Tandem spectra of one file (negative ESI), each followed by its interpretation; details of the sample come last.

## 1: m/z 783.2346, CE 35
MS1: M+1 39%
major (>25%): [457.2159 [C33H29O2-]]
minor (<25%): [765.4080; 764.3530; 739.2941; 619.5398; 607.2307; 460.5347; 405.0297; 325.0092; 299.2222 [C17H31O4-]]
Interpretation: Best ion formula, uncertain: C35H43O20-. tR 36.0 min.

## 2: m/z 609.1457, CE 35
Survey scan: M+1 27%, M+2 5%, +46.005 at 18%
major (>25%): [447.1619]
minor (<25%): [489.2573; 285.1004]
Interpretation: The ion is C27H29O16-. This scan alone may not settle the call. tR 36.1 min.

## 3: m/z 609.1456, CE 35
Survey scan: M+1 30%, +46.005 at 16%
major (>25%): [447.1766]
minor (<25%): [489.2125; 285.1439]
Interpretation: The ion is C27H29O16-. This scan alone may not settle the call. Some main peaks are unassigned, so the spectrum may be mixed. tR 36.1 min.

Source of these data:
Listed for the study as a whole: Petroselinum crispum, blank sample
Mass spectrometer: LTQ-FT (Thermo Fisher Scientific)
This injection: cultivar: Paramount; treatment: cultivation shelf grown; organism: Petroselinum crispum; tissue: shoot
Dataset: LC-MS analysis of parsley
